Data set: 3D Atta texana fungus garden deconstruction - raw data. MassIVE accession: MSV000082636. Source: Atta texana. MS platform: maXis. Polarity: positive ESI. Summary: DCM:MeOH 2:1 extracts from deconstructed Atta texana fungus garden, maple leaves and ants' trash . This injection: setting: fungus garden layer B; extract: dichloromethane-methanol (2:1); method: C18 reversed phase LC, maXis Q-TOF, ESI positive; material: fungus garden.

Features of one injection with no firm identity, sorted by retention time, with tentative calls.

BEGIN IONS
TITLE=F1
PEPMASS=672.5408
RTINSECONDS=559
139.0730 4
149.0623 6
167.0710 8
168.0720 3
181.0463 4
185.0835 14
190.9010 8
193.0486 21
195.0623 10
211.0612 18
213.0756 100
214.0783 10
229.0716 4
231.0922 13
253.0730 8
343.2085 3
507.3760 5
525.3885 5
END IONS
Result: Ion formula probably C38H74NO8+. Confidence 0.63.
Peaks:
  m/z 167.0710 C9H11O3+
  m/z 185.0835 C12H11NO+•
  m/z 193.0486 C10H9O4+
  m/z 213.0756 C10H13O5+

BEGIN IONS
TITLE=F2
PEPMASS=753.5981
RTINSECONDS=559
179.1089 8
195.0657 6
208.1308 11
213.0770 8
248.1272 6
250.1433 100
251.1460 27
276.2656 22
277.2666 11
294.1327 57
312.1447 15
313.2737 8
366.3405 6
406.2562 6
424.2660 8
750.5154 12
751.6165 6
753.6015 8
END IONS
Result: A weak lead: HexCer 37:4;O2, C43H77NO8, [M+NH4]+. A better scan would help confirm this. Confidence 0.69.
Peaks:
  m/z 195.0657 C10H11O4+
  m/z 248.1272 C14H18NO3+
  m/z 250.1433 C14H20NO3+
  m/z 294.1327 C15H20NO5+
  m/z 312.1447 C15H22NO6+
  m/z 313.2737 C19H37O3+
  m/z 753.6015 C43H81N2O8+ precursor

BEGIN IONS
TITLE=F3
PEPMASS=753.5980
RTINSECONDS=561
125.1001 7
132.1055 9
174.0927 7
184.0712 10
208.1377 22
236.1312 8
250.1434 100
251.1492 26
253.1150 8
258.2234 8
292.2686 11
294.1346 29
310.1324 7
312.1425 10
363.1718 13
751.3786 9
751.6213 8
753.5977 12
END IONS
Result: A weak lead: HexCer 37:4;O2, C43H77NO8, [M+NH4]+. A better scan would help confirm this. Confidence 0.69.
Peaks:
  m/z 250.1434 C14H20NO3+
  m/z 294.1346 C15H20NO5+
  m/z 312.1425 C15H22NO6+
  m/z 753.5977 C43H81N2O8+ precursor

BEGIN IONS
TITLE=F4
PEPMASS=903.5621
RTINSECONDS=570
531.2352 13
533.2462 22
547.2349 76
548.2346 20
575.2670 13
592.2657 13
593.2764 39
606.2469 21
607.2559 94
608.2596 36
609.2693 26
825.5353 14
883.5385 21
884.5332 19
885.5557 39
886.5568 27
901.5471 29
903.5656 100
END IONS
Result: Likely formula C55H74N4O7 ([M+H]+, ion C55H75N4O7+). Likely class: Tetrapyrroles and derivatives. Confidence 0.76.
Peaks:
  m/z 531.2352 C32H35O7+
  m/z 547.2349 C33H31N4O4+
  m/z 575.2670 C35H35N4O4+
  m/z 592.2657 C35H36N4O5+•
  m/z 593.2764 C35H37N4O5+
  m/z 606.2469 C37H36NO7+
  m/z 607.2559 C35H35N4O6+
  m/z 609.2693 C35H37N4O6+
  m/z 885.5557 C55H73N4O6+ loss of H2O
  m/z 886.5568 C55H74N4O6+•
  m/z 903.5656 C55H75N4O7+ precursor

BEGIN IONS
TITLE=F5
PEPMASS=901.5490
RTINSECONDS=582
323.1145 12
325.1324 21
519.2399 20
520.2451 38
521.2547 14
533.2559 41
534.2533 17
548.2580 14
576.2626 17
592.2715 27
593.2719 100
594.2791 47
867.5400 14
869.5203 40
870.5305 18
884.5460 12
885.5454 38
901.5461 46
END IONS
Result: Ion formula probably C55H73N4O7+. A better scan would help confirm this. Confidence 0.82.
Peaks:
  m/z 323.1145 C17H15N4O3+
  m/z 325.1324 C22H17N2O+
  m/z 533.2559 C33H33N4O3+
  m/z 548.2580 C36H36O5+•
  m/z 576.2626 C36H36N2O5+•
  m/z 592.2715 C37H38NO6+
  m/z 594.2791 C41H38O4+•
  m/z 869.5203 C54H69N4O6+ loss of CH4O
  m/z 870.5305 C54H70N4O6+•
  m/z 884.5460 C55H72N4O6+•
  m/z 901.5461 C55H73N4O7+ precursor

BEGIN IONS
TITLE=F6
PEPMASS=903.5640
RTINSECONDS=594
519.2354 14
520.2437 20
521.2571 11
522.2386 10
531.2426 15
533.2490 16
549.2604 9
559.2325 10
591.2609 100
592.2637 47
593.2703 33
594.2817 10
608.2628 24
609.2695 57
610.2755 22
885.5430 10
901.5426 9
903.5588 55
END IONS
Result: Likely formula C55H74N4O7 ([M+H]+, ion C55H75N4O7+). Likely class: Tetrapyrroles and derivatives. Confidence 0.87.
Peaks:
  m/z 519.2354 C31H35O7+
  m/z 520.2437 C29H34N3O6+
  m/z 521.2571 C34H35NO4+•
  m/z 522.2386 C32H32N3O4+
  m/z 531.2426 C35H33NO4+•
  m/z 533.2490 C30H35N3O6+•
  m/z 559.2325 C34H31N4O4+
  m/z 591.2609 C35H35N4O5+
  m/z 594.2817 C37H40NO6+
  m/z 608.2628 C37H38NO7+
  m/z 609.2695 C35H37N4O6+
  m/z 903.5588 C55H75N4O7+ precursor

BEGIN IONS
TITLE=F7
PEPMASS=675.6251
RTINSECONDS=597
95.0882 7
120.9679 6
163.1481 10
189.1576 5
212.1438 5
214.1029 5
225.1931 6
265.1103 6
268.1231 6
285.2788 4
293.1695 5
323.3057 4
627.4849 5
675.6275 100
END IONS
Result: Ion formula probably C42H84NaO4+. This ion alone may not settle the call.

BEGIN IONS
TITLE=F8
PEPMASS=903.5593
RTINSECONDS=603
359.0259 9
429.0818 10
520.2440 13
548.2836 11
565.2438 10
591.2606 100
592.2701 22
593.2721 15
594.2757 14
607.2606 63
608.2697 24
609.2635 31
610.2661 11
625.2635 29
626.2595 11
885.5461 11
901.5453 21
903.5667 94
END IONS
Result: Likely formula C55H74N4O7 ([M+H]+, ion C55H75N4O7+).

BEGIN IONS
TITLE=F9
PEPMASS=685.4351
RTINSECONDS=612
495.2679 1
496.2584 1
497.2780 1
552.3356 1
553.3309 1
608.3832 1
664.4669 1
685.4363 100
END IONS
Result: Ion formula probably C42H63NaO4P+. This ion alone may not settle the call.

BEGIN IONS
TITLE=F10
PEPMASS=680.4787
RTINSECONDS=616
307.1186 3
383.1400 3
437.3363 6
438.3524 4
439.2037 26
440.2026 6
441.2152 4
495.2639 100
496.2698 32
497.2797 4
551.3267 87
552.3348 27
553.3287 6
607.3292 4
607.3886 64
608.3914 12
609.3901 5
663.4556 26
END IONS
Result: Likely Tris(2,4-di-tert-butylphenyl)phosphate, CC(C)(C)c1ccc(OP(=O)(Oc2ccc(C(C)(C)C)cc2C(C)(C)C)Oc2ccc(C(C)(C)C)cc2C(C)(C)C)c(C(C)(C)C)c1 (C42H63O4P, [M+NH4]+). Likely class: Organic phosphoric acids and derivatives. Confidence 0.79.
Candidates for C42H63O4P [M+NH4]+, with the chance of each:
  Tris(2,4-di-tert-butylphenyl)phosphate, CC(C)(C)c1ccc(OP(=O)(Oc2ccc(C(C)(C)C)cc2C(C)(C)C)Oc2ccc(C(C)(C)C)cc2C(C)(C)C)c(C(C)(C)C)c1, p=79%
  not listed, p=21%
Peaks:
  m/z 439.2037 C26H32O4P+
  m/z 495.2639 C30H40O4P+
  m/z 497.2797 C30H42O4P+
  m/z 551.3267 C34H48O4P+
  m/z 552.3348 C34H49O4P+•
  m/z 607.3886 C38H56O4P+ loss of C4H11N
  m/z 663.4556 C42H64O4P+ loss of NH3

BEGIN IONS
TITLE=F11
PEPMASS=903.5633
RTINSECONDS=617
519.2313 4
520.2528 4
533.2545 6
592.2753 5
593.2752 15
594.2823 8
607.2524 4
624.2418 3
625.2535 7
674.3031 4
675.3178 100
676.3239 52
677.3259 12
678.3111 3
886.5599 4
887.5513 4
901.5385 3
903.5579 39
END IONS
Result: Ion formula probably C55H75N4O7+. A better scan would help confirm this. Confidence 0.80.
Peaks:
  m/z 593.2752 C35H37N4O5+
  m/z 594.2823 C37H40NO6+
  m/z 607.2524 C35H35N4O6+
  m/z 675.3178 C40H43N4O6+
  m/z 676.3239 C42H46NO7+
  m/z 903.5579 C55H75N4O7+ precursor

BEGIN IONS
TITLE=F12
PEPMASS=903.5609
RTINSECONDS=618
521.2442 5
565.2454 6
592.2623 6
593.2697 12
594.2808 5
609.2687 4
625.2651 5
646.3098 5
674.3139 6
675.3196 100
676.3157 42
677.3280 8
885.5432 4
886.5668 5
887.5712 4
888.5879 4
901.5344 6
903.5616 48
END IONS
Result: Ion formula probably C55H75N4O7+. A better scan would help confirm this. Confidence 0.80.
Peaks:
  m/z 521.2442 C33H33N2O4+
  m/z 565.2454 C33H33N4O5+
  m/z 609.2687 C35H37N4O6+
  m/z 625.2651 C35H37N4O7+
  m/z 674.3139 C42H44NO7+
  m/z 675.3196 C40H43N4O6+
  m/z 676.3157 C41H44N2O7+•
  m/z 903.5616 C55H75N4O7+ precursor

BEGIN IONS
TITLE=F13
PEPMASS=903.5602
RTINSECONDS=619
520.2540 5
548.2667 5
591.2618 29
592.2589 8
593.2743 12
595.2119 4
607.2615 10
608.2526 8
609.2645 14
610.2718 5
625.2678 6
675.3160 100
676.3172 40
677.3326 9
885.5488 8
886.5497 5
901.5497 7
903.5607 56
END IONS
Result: Ion formula probably C55H75N4O7+. A better scan would help confirm this. Confidence 0.79.
Peaks:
  m/z 591.2618 C35H35N4O5+
  m/z 593.2743 C35H37N4O5+
  m/z 625.2678 C35H37N4O7+
  m/z 675.3160 C40H43N4O6+
  m/z 677.3326 C40H45N4O6+
  m/z 885.5488 C55H73N4O6+ loss of H2O
  m/z 903.5607 C55H75N4O7+ precursor

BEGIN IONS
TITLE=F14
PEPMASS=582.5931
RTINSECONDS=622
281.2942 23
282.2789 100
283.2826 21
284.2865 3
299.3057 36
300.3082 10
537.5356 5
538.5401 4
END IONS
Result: Likely N-[2-(hexadecanoylamino)ethyl]octadecanamide, CCCCCCCCCCCCCCCCCC(=O)NCCNC(=O)CCCCCCCCCCCCCCC or a close isomer (C36H72N2O2, [M+NH4]+). Confidence 0.71.
Candidates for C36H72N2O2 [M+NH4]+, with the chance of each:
  N-[2-(hexadecanoylamino)ethyl]octadecanamide, CCCCCCCCCCCCCCCCCC(=O)NCCNC(=O)CCCCCCCCCCCCCCC, p=71%
  not listed, p=29%
Peaks:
  m/z 281.2942 C18H37N2+
  m/z 282.2789 C18H36NO+
  m/z 299.3057 C18H39N2O+
  m/z 537.5356 C34H69N2O2+ loss of C2H7N

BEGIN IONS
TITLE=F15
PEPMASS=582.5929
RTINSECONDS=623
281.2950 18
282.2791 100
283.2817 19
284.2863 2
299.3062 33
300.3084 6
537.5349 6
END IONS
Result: Likely N-[2-(hexadecanoylamino)ethyl]octadecanamide, CCCCCCCCCCCCCCCCCC(=O)NCCNC(=O)CCCCCCCCCCCCCCC or a close isomer (C36H72N2O2, [M+NH4]+). Confidence 0.71.
Candidates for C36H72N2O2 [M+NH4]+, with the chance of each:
  N-[2-(hexadecanoylamino)ethyl]octadecanamide, CCCCCCCCCCCCCCCCCC(=O)NCCNC(=O)CCCCCCCCCCCCCCC, p=71%
  not listed, p=29%
Peaks:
  m/z 281.2950 C18H37N2+
  m/z 282.2791 C18H36NO+
  m/z 299.3062 C18H39N2O+
  m/z 537.5349 C34H69N2O2+ loss of C2H7N

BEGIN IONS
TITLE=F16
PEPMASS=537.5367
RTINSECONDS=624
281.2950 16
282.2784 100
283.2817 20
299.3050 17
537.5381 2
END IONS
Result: [M+H]+ of C34H68N2O2; a weak lead is N-[2-(hexadecanoylamino)ethyl]hexadecanamide, CCCCCCCCCCCCCCCC(=O)NCCNC(=O)CCCCCCCCCCCCCCC or something close to it. Likely class: Fatty Acyls. Confidence 0.68.
Candidates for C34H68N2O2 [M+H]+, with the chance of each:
  N-[2-(hexadecanoylamino)ethyl]hexadecanamide, CCCCCCCCCCCCCCCC(=O)NCCNC(=O)CCCCCCCCCCCCCCC, p=68%
  not listed, p=32%
Peaks:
  m/z 281.2950 C18H37N2+
  m/z 282.2784 C18H36NO+
  m/z 299.3050 C18H39N2O+
  m/z 537.5381 C34H69N2O2+ precursor

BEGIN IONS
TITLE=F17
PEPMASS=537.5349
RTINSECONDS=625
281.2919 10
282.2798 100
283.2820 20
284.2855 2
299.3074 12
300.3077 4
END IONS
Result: [M+H]+ of C34H68N2O2; a weak lead is N-[2-(hexadecanoylamino)ethyl]hexadecanamide, CCCCCCCCCCCCCCCC(=O)NCCNC(=O)CCCCCCCCCCCCCCC or something close to it. Likely class: Fatty Acyls. A better scan would help confirm this. Confidence 0.68.
Candidates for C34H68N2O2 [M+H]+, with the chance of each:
  N-[2-(hexadecanoylamino)ethyl]hexadecanamide, CCCCCCCCCCCCCCCC(=O)NCCNC(=O)CCCCCCCCCCCCCCC, p=68%
  2-hexyl-N-[2-(2-hexyldecanoylamino)ethyl]decanamide, CCCCCCCCC(CCCCCC)C(=O)NCCNC(=O)C(CCCCCC)CCCCCCCC, p=4%
  not listed, p=28%
Peaks:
  m/z 282.2798 C18H36NO+

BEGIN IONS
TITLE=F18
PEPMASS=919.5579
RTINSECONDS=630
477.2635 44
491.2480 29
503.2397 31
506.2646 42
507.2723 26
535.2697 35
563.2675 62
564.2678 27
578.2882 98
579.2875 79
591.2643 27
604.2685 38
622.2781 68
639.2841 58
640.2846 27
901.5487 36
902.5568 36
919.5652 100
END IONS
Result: Neutral losses: H2O to 901.5487. Formula: undetermined. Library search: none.

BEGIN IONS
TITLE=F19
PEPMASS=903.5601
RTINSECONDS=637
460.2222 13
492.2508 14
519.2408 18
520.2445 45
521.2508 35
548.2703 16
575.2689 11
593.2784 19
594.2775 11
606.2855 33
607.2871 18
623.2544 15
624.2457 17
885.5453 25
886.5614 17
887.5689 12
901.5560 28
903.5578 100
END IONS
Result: Likely formula C55H74N4O7 ([M+H]+, ion C55H75N4O7+). A better scan would help confirm this. Confidence 0.77.
Peaks:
  m/z 460.2222 C27H30N3O4+
  m/z 519.2408 C32H31N4O3+
  m/z 520.2445 C29H34N3O6+
  m/z 521.2508 C31H37O7+
  m/z 575.2689 C37H37NO5+•
  m/z 593.2784 C35H37N4O5+
  m/z 606.2855 C38H40NO6+
  m/z 886.5614 C55H74N4O6+•

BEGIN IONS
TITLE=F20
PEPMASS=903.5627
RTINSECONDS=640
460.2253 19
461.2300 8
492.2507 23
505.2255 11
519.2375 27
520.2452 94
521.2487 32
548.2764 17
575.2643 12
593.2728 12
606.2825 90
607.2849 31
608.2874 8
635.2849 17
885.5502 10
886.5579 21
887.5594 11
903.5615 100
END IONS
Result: Likely formula C55H74N4O7 ([M+H]+, ion C55H75N4O7+). A better scan would help confirm this. Confidence 0.74.
Peaks:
  m/z 505.2255 C31H29N4O3+
  m/z 575.2643 C35H35N4O4+
  m/z 593.2728 C35H37N4O5+
  m/z 606.2825 C38H40NO6+
  m/z 635.2849 C37H39N4O6+
  m/z 885.5502 C55H73N4O6+ loss of H2O
  m/z 886.5579 C55H74N4O6+•
  m/z 903.5615 C55H75N4O7+ precursor

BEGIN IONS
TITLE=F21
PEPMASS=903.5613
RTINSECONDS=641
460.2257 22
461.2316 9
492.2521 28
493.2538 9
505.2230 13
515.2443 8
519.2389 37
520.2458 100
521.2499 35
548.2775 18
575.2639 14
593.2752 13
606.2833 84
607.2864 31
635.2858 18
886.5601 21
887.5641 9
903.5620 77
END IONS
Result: Likely formula C55H74N4O7 ([M+H]+, ion C55H75N4O7+). A better scan would help confirm this. Confidence 0.76.
Peaks:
  m/z 460.2257 C32H30NO2+
  m/z 492.2521 C33H34NO3+
  m/z 575.2639 C35H35N4O4+
  m/z 593.2752 C35H37N4O5+
  m/z 606.2833 C38H40NO6+
  m/z 635.2858 C37H39N4O6+
  m/z 886.5601 C55H74N4O6+•
  m/z 903.5620 C55H75N4O7+ precursor

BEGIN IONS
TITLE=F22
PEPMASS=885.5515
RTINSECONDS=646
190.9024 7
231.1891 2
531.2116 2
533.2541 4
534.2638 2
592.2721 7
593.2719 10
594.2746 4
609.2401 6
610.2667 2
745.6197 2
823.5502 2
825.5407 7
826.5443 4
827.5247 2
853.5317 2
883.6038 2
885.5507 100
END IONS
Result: Likely formula C55H72N4O6 ([M+H]+, ion C55H73N4O6+).

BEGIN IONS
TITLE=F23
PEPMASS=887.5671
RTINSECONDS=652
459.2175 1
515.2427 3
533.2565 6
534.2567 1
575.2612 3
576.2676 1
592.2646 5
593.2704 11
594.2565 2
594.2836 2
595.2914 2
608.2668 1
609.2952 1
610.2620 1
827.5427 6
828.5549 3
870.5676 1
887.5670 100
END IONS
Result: Ion formula probably C55H75N4O6+. Likely class: Tetrapyrroles and derivatives. Confidence 0.83.
Candidates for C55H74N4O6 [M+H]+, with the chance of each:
  CCC1c2cc3[nH]c4c(c5nc(cc6[nH]c(cc(n2)C1C)c(C(C)=O)c6C)C(C)C5CCC(=O)OCC=C(C)CCCC(C)CCCC(C)CCC=C(C)C)C(C(=O)OC)=C(O)c4c3C, p=6%
  CCC1c2cc3[nH]c4c(c3C)C(=O)C(C(=O)OC)=c4c3nc(cc4[nH]c(cc(n2)C1C)c(=C(C)O)c4C)C(C)C3CCC(=O)OCC=C(C)CCCC(C)CCCC(C)CCC=C(C)C, p=5%
  CCC1c2cc3[nH]c4c(c5nc(cc6[nH]c(cc(n2)C1C)c(C(C)=O)c6C)C(C)C5CCC(=O)OCC=C(C)CCC=C(C)CCCC(C)CCCC(C)C)C(C(=O)OC)=C(O)c4c3C, p=4%
  not listed, p=85%
Peaks:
  m/z 533.2565 C33H33N4O3+
  m/z 534.2567 C30H36N3O6+
  m/z 592.2646 C35H36N4O5+•
  m/z 594.2565 C35H36N3O6+
  m/z 594.2836 C37H40NO6+
  m/z 595.2914 C35H39N4O5+
  m/z 609.2952 C37H41N2O6+
  m/z 827.5427 C53H71N4O4+ loss of C2H4O2
  m/z 870.5676 C55H74N4O5+•

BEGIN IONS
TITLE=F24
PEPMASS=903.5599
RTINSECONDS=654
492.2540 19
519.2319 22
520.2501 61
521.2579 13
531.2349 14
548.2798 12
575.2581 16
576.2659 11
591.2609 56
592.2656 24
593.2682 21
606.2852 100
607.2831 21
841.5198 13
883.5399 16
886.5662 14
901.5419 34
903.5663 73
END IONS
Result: Likely formula C55H74N4O7 ([M+H]+, ion C55H75N4O7+). Confidence 0.82.
Peaks:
  m/z 492.2540 C33H34NO3+
  m/z 520.2501 C34H34NO4+
  m/z 521.2579 C34H35NO4+•
  m/z 531.2349 C32H35O7+
  m/z 548.2798 C36H38NO4+
  m/z 591.2609 C35H35N4O5+
  m/z 606.2852 C38H40NO6+
  m/z 903.5663 C55H75N4O7+ precursor

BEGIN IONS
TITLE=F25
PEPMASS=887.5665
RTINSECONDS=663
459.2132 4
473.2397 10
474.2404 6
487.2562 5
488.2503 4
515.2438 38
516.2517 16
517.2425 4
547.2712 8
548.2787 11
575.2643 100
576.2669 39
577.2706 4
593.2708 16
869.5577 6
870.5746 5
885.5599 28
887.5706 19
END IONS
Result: Ion formula probably C55H75N4O6+. Likely class: Tetrapyrroles and derivatives. A better scan would help confirm this. Confidence 0.80.
Peaks:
  m/z 473.2397 C24H33N4O6+
  m/z 516.2517 C35H34NO3+
  m/z 517.2425 C29H33N4O5+
  m/z 547.2712 C34H35N4O3+
  m/z 548.2787 C36H38NO4+
  m/z 575.2643 C35H35N4O4+
  m/z 869.5577 C55H73N4O5+ loss of H2O
  m/z 887.5706 C55H75N4O6+ precursor
